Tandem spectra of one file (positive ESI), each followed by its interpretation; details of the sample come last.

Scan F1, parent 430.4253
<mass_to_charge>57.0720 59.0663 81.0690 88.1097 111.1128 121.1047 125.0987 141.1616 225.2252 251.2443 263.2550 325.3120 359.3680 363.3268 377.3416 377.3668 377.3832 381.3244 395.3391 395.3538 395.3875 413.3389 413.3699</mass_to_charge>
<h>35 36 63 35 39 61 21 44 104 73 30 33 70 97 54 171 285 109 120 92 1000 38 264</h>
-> Ion formula probably C26H56NO3+. tR 3.8 min.

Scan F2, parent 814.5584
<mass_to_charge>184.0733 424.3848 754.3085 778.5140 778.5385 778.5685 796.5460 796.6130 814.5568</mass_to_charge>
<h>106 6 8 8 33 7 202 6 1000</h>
<ion>"C5H15NO4P+" "" "" "" "C44H77NO8P+ loss of 2 H2O" "" "C44H79NO9P+ loss of H2O" "" "precursor"</ion>
-> Ion formula probably C44H81NO10P+. Class: Glycerophospholipids. tR 3.8 min.

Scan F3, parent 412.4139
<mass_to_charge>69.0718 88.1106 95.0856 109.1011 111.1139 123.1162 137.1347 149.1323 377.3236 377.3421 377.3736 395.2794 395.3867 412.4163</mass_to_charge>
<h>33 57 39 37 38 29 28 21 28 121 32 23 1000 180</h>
<ion>"" "" "" "" "" "" "" "" "" "" "" "" "C26H51O2+ loss of NH3" "precursor"</ion>
-> Ion formula probably C26H54NO2+. Another ion of the same compound would help confirm this. tR 3.8 min.

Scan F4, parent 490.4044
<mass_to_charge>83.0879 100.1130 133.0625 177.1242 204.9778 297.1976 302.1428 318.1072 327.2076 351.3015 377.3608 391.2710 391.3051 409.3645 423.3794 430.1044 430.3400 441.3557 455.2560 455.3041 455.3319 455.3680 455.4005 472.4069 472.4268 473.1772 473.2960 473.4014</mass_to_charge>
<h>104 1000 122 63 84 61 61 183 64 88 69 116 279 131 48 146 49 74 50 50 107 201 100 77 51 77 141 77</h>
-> Ion formula probably C34H52NO+. tR 3.9 min.

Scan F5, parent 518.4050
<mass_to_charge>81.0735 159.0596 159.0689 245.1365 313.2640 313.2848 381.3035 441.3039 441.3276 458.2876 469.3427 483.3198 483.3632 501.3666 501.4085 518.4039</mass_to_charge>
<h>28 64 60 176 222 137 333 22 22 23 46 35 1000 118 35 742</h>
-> Ion formula C28H56NO7+; adduct and structure open. This scan alone may not settle the call. tR 3.9 min.

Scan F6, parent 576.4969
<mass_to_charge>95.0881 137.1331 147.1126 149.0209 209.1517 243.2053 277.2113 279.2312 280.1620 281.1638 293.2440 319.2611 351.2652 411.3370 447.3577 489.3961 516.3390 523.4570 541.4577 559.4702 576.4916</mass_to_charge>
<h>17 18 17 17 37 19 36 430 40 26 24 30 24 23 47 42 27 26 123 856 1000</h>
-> Neutral losses: NH3 to 559.4702, H2O + NH3 to 541.4577. No confident formula. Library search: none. tR 3.9 min.

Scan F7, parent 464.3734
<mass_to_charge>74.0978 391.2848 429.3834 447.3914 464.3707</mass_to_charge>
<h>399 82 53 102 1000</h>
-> Ion formula probably C28H50NO4+. This scan alone may not settle the call. tR 4.0 min.

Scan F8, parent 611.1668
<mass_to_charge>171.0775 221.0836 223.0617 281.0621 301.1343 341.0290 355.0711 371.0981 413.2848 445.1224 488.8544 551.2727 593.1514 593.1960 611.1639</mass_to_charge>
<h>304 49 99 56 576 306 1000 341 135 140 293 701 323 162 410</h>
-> Likely siloxane background ion. This scan alone may not settle the call. tR 4.0 min.

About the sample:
Run type: pooled QC
Method: positive mode QTOF
Title: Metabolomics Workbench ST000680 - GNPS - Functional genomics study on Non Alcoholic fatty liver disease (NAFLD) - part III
Keywords: Metabolomics Workbench, ST000680, MS analysis
